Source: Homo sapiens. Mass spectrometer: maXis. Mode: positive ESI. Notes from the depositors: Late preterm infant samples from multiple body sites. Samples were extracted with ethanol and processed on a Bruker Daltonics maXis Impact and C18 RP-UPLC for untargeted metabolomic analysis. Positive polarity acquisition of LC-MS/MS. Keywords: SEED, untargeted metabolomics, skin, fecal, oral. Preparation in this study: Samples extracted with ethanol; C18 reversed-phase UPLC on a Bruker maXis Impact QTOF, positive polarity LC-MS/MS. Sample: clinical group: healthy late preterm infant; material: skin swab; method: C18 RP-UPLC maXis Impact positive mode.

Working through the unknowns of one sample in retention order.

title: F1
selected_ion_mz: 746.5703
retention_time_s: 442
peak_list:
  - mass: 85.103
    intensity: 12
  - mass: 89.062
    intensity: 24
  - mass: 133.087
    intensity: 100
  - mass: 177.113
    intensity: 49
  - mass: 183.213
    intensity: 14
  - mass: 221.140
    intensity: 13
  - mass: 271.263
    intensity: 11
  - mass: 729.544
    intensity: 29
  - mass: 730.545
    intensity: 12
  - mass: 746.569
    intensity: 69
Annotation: C37H80NO13+; most likely C37H76O13 as [M+NH4]+. No structure assigned. A better scan would help confirm this. Estimated probability 0.74.
Candidates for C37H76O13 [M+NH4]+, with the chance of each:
- CCCCCCCCCCCCCOCCOCCOCCOCCOCCOCCOCCOCCOCCOCCOCCOCCO 32%
- none of these 68%
Peaks:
- m/z 85.103 C6H13+
- m/z 133.087 C6H13O3+
- m/z 177.113 C8H17O4+
- m/z 183.213 C13H27+
- m/z 221.140 C10H21O5+
- m/z 271.263 C17H35O2+
- m/z 729.544 C37H77O13+ (NH3 lost)
- m/z 746.569 C37H80NO13+ (precursor)

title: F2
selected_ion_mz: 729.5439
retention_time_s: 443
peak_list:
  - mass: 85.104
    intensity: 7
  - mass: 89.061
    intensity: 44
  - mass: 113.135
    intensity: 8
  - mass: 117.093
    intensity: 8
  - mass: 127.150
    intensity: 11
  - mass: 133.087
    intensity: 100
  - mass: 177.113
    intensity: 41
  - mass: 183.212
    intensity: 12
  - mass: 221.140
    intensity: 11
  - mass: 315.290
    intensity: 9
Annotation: Tentative composition C37H77O13+. Another ion of the same compound would help confirm this. Estimated probability 0.74.
Peaks:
- m/z 89.061 C4H9O2+
- m/z 113.135 C8H17+
- m/z 117.093 C6H13O2+
- m/z 127.150 C9H19+
- m/z 133.087 C6H13O3+
- m/z 177.113 C8H17O4+
- m/z 183.212 C13H27+
- m/z 221.140 C10H21O5+
- m/z 315.290 C19H39O3+

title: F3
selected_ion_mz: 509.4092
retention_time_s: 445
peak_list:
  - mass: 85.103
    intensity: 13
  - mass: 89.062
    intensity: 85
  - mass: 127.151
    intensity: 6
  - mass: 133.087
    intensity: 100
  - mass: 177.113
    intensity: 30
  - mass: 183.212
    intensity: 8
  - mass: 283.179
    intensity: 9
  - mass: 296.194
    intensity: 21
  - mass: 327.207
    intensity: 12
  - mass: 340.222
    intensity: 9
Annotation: C27H57O8+; most likely C27H56O8 as [M+H]+. No structure assigned. Likely class: Organooxygen compounds. A better scan would help confirm this. Estimated probability 0.81.
Candidates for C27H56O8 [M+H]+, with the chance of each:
- CCCCCCCCCCCCCOCCOCCOCCOCCOCCOCCOCCO 10%
- CC(C)CCCCCCCCCCOCCOCCOCCOCCOCCOCCOCCO 8%
- none of these 82%
Peaks:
- m/z 85.103 C6H13+
- m/z 183.212 C13H27+
- m/z 283.179 C12H27O7+

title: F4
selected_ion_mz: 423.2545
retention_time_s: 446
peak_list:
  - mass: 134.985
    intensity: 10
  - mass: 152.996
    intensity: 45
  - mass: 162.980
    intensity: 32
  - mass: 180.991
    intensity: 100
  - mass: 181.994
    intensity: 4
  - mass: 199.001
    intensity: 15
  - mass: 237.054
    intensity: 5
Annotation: Tentatively dibutyl 2-dibutoxyphosphorylbutanedioate, CCCCOC(=O)CC(C(=O)OCCCC)P(=O)(OCCCC)OCCCC (C20H39O7P, [M+H]+). A better scan would help confirm this. Estimated probability 0.53.
Candidates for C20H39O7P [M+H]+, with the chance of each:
- dibutyl 2-dibutoxyphosphorylbutanedioate, CCCCOC(=O)CC(C(=O)OCCCC)P(=O)(OCCCC)OCCCC 53%
- none of these 47%
Peaks:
- m/z 134.985 C3H4O4P+
- m/z 152.996 C3H6O5P+
- m/z 162.980 C4H4O5P+
- m/z 180.991 C4H6O6P+
- m/z 237.054 C8H14O6P+

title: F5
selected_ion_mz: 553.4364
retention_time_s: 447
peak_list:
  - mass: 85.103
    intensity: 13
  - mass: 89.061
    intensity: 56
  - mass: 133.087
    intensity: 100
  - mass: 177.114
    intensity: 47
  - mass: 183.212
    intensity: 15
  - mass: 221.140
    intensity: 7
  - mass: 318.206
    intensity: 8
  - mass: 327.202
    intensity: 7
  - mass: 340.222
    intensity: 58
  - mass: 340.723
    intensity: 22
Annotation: C29H61O9+; most likely C29H60O9 as [M+H]+. No structure assigned. Likely class: Organooxygen compounds. A better scan would help confirm this. Estimated probability 0.82.
Candidates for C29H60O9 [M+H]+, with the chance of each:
- CCCCCCCCCCCCCOCCOCCOCCOCCOCCOCCOCCOCCO 19%
- none of these 81%
Peaks:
- m/z 85.103 C6H13+
- m/z 89.061 C4H9O2+
- m/z 133.087 C6H13O3+
- m/z 177.114 C8H17O4+
- m/z 183.212 C13H27+
- m/z 221.140 C10H21O5+
- m/z 327.202 C14H31O8+

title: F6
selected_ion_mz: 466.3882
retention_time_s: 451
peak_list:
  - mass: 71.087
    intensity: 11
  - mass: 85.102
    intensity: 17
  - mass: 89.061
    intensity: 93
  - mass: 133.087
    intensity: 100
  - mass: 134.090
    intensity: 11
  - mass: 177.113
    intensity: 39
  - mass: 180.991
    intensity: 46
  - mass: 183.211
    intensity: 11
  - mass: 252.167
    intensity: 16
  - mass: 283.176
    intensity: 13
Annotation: Low-mass fragments fit 89.061 C4H9O2+, 85.102 C6H13+, 71.087 C5H11+. Often a marker: 89.061 (polyethylene glycol unit); isomers are possible.

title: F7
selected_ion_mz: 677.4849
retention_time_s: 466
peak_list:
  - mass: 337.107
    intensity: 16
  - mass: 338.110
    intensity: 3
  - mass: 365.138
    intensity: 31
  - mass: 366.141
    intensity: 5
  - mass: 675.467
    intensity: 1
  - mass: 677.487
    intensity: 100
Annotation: Tentative composition C34H70NaO11+. Another ion of the same compound would help confirm this.

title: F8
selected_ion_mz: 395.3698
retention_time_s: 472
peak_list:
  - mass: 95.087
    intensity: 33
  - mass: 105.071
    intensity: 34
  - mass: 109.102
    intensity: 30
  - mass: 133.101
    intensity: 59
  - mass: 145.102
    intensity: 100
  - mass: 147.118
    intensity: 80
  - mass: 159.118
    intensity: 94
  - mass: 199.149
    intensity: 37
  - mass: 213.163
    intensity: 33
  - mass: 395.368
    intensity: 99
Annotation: Tentative composition C29H47+. Likely class: Steroids and steroid derivatives. Estimated probability 0.88.
Candidates, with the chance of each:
- Ikshusterol, CCC(CCC(C)C1CCC2C3C(O)C=C4CC(O)CCC4(C)C3CCC12C)C(C)C as [M+H-2H2O]+ 19%
- Stigmast-4-ene-3,6-diol, CCC(CCC(C)C1CCC2C3CC(O)C4=CC(O)CCC4(C)C3CCC12C)C(C)C as [M+H-2H2O]+ 4%
- CCC(CCC(C)C1CCC2C3C=CC4=CC=CCC4(C)C3CCC12C)C(C)C as [M+H]+ 4%
- none of these 73%
Peaks:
- m/z 95.087 C7H11+
- m/z 105.071 C8H9+
- m/z 109.102 C8H13+
- m/z 133.101 C10H13+
- m/z 145.102 C11H13+
- m/z 147.118 C11H15+
- m/z 159.118 C12H15+
- m/z 199.149 C15H19+
- m/z 213.163 C16H21+
- m/z 395.368 C29H47+ (precursor)

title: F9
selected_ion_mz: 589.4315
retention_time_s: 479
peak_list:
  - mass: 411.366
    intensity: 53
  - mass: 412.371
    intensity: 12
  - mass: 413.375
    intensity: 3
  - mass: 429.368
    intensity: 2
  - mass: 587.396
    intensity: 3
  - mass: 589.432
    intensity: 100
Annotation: Composition C30H62NaO9+; not identified further. Another ion of the same compound would help confirm this.

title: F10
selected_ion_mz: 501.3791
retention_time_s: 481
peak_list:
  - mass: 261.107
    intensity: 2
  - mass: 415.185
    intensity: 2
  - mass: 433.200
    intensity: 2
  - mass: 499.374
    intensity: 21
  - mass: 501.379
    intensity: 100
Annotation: Tentative composition C26H54NaO7+. Another ion of the same compound would help confirm this.

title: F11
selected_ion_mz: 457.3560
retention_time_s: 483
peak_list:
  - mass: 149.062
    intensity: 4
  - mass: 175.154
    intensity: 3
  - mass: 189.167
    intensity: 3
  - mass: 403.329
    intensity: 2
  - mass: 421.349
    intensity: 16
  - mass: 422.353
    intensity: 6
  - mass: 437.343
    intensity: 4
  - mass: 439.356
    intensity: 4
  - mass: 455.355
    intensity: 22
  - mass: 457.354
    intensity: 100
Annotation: Tentative composition C30H47O3+. What was isolated is the M+2 isotope of that ion.

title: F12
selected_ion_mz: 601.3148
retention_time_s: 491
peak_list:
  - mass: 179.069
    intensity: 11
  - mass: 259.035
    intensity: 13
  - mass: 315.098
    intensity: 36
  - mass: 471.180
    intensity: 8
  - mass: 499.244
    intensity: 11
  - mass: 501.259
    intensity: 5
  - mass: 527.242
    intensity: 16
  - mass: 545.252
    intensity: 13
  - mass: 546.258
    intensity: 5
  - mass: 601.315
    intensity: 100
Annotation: C28H51NaO10P+; most likely C28H51O10P as [M+Na]+. No structure assigned. A better scan would help confirm this. Estimated probability 0.77.
Peaks:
- m/z 471.180 C20H33NaO9P+
- m/z 527.242 C24H41NaO9P+ (C4H10O lost)
- m/z 545.252 C24H43NaO10P+ (C4H8 lost)
- m/z 601.315 C28H51NaO10P+ (precursor)

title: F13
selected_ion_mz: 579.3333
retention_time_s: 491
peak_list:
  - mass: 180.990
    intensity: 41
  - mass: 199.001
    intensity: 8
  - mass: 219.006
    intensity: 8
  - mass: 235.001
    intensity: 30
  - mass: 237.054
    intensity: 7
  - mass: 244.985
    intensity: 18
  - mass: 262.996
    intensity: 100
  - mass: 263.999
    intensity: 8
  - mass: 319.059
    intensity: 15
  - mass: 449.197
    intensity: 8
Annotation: C28H52O10P+; most likely C28H51O10P as [M+H]+. No structure assigned. A better scan would help confirm this. Estimated probability 0.73.
Candidates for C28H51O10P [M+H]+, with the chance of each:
- CCCCOC(=O)CC(C(=O)OCCCC)P(=O)(OCCCC)C(CC(=O)OCCCC)C(=O)OCCCC (in silico) 13%
- none of these 87%
Peaks:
- m/z 180.990 C4H6O6P+
- m/z 244.985 C8H6O7P+
- m/z 449.197 C20H34O9P+

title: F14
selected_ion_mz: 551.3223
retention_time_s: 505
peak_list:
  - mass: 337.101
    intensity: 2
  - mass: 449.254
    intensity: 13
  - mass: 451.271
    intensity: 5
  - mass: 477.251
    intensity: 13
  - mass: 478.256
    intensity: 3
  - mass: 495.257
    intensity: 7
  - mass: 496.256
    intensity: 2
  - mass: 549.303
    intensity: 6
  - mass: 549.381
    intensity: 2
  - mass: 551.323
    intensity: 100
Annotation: Tentative composition C33H44FN2O4+. A better scan would help confirm this. Estimated probability 0.68.
Candidates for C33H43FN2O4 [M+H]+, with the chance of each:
- Cc1nc2c(cc(C3CCC(C)(C)CC3)n2C)c(-c2cc(F)c3c(c2C)CCCO3)c1C(OC(C)(C)C)C(=O)O 27%
- none of these 73%
Peaks:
- m/z 337.101 C19H14FN2O3+
- m/z 449.254 C29H34FO3+
- m/z 477.251 C29H34FN2O3+ (C4H10O lost)
- m/z 551.323 C33H44FN2O4+ (precursor)

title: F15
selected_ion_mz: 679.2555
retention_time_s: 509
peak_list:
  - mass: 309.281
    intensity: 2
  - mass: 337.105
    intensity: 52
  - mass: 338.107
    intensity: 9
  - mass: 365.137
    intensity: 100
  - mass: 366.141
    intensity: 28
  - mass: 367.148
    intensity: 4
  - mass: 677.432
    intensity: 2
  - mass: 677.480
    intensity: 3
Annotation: Candidate ion formulas, none certain: C33H43O15+ (90% of fragment height).

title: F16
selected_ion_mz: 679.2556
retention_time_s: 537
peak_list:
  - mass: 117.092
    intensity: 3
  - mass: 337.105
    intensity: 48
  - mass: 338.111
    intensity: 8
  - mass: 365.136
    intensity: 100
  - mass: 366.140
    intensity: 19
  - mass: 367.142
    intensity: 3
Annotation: Candidate ion formulas, none certain: C33H43O15+ (89% of fragment height); C28H43N2O17+ (89% of fragment height).

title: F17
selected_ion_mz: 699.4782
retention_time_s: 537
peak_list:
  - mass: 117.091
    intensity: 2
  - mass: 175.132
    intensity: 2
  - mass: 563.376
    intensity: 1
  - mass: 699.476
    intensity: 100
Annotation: Tentative composition C38H69NO8P+. What was isolated is the M+1 isotope of that ion. Estimated probability 0.53.

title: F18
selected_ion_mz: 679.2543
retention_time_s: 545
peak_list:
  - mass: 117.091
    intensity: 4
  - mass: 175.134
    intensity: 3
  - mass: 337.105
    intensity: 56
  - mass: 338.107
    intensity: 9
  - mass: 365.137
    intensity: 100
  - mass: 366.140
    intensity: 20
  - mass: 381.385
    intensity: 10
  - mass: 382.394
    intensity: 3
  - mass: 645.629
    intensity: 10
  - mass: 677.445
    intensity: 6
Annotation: Candidate ion formulas, none certain: C40H39O10+ (67% of fragment height).

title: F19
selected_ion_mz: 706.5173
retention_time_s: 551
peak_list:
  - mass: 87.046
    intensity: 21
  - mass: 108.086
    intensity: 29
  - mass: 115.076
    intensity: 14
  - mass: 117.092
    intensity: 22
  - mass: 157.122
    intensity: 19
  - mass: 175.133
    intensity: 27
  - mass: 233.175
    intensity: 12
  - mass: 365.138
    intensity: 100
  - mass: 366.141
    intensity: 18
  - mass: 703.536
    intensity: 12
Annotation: Tentative composition C41H73NO6P+. Another ion of the same compound would help confirm this.

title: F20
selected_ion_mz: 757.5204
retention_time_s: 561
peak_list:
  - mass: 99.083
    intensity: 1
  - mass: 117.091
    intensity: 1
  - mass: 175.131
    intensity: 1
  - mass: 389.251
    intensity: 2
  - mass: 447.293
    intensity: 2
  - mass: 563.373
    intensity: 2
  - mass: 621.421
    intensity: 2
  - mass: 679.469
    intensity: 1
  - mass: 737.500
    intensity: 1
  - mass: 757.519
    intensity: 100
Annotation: Tentative composition C42H75N2NaO6P+. Another ion of the same compound would help confirm this.

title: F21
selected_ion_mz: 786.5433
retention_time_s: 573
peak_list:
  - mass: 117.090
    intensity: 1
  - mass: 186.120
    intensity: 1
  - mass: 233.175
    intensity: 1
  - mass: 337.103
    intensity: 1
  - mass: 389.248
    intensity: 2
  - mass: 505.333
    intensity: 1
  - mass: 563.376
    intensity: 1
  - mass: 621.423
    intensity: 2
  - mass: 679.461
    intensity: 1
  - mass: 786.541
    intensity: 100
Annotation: Probably PC O-36:6, C44H78NO7P, as [M+Na]+. Another ion of the same compound would help confirm this. Estimated probability 0.73.
Peaks:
- m/z 117.090 C6H13O2+
- m/z 233.175 C12H25O4+
- m/z 786.541 C44H78NNaO7P+ (precursor)

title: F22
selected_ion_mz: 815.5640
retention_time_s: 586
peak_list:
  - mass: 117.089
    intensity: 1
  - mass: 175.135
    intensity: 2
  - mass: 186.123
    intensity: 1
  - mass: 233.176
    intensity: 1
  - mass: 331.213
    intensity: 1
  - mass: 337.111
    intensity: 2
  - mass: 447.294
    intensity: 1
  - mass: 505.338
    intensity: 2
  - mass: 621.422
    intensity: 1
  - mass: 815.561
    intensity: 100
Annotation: Tentative composition C46H81NaO8P+. Another ion of the same compound would help confirm this. Estimated probability 0.61.
Peaks:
- m/z 117.089 C6H13O2+
- m/z 175.135 C9H19O3+
- m/z 233.176 C12H25O4+
- m/z 505.338 C28H51NaO4P+
- m/z 815.561 C46H81NaO8P+ (precursor)

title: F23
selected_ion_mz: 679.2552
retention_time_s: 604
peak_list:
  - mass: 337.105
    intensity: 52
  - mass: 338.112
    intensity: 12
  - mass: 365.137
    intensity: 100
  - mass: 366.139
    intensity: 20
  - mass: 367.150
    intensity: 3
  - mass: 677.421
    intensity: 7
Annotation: Candidate ion formulas, none certain: C40H39O10+ (91% of fragment height).

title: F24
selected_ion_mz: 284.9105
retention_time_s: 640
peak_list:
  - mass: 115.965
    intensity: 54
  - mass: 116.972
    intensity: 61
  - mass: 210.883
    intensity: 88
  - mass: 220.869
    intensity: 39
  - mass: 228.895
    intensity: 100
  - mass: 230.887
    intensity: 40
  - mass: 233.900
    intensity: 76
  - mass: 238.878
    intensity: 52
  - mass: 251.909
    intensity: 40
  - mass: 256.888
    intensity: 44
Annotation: Reads as inorganic or metal-containing ion. Estimated probability 0.80.

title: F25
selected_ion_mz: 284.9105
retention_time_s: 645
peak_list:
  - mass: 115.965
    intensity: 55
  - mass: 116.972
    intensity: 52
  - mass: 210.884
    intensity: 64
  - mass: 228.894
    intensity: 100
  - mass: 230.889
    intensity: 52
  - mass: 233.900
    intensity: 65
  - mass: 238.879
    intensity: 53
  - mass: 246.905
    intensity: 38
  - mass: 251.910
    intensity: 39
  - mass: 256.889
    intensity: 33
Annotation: Reads as inorganic or metal-containing ion. Estimated probability 0.80.

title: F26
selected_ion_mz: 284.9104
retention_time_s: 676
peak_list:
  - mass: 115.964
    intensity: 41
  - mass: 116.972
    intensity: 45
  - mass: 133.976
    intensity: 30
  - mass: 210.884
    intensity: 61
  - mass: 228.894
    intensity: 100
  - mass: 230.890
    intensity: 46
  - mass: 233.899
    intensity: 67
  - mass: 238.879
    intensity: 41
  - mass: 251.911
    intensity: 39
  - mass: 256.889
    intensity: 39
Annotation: Reads as inorganic or metal-containing ion. Estimated probability 0.80.

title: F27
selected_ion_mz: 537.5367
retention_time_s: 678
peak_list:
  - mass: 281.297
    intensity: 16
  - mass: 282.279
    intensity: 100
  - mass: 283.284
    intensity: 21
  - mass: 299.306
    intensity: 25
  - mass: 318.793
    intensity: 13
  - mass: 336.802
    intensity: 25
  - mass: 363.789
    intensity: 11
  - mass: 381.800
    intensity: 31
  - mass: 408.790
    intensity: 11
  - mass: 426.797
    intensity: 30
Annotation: Tentatively N-[2-(hexadecanoylamino)ethyl]hexadecanamide, CCCCCCCCCCCCCCCC(=O)NCCNC(=O)CCCCCCCCCCCCCCC or a related isomer (C34H68N2O2, [M+H]+). Some main peaks are unassigned, so the spectrum may be mixed.

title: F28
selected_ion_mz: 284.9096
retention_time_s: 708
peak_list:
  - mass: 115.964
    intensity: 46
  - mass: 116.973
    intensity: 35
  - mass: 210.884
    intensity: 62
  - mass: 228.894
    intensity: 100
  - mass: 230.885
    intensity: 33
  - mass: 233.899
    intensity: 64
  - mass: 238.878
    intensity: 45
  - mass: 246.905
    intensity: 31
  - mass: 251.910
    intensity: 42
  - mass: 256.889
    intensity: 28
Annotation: Reads as inorganic or metal-containing ion. Estimated probability 0.80.

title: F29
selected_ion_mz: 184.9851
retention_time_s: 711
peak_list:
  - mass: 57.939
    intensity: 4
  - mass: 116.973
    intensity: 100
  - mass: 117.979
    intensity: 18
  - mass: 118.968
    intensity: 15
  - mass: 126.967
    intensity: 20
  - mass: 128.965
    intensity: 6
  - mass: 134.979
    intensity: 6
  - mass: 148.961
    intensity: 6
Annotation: Reads as inorganic or metal-containing ion. Estimated probability 0.80.

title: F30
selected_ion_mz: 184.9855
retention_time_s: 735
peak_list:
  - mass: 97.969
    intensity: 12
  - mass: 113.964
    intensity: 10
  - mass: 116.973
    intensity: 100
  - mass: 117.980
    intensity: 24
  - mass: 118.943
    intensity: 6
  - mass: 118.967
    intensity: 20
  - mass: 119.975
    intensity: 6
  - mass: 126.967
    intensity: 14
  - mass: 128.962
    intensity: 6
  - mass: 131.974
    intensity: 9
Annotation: Reads as inorganic or metal-containing ion. Estimated probability 0.80.

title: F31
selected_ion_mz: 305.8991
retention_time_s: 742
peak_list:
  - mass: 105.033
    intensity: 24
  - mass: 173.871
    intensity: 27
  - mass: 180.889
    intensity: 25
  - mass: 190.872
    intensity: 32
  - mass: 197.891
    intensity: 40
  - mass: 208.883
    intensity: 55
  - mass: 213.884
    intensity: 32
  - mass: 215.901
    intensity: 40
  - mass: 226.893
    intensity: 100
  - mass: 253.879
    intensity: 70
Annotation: Reads as inorganic or metal-containing ion. Estimated probability 0.80.

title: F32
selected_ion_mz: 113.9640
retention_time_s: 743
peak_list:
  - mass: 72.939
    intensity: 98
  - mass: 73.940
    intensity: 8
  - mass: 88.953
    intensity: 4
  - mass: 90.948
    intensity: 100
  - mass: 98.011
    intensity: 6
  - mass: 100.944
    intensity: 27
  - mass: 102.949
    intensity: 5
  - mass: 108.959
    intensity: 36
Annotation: Reads as inorganic or metal-containing ion. Estimated probability 0.80.

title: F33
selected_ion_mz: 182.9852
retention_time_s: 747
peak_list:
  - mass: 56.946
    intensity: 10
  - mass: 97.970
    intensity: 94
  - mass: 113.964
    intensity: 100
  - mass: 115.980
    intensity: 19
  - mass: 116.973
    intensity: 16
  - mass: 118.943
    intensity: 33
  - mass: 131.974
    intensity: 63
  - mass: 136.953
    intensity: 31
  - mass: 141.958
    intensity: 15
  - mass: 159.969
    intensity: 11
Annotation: Reads as inorganic or metal-containing ion. Estimated probability 0.80.

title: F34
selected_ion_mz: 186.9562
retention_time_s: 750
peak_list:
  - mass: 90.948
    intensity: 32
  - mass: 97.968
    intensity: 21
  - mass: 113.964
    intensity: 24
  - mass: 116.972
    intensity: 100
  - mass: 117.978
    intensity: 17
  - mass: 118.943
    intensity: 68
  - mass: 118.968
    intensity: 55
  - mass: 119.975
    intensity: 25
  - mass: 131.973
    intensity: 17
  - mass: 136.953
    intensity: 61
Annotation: Reads as inorganic or metal-containing ion. Estimated probability 0.80.
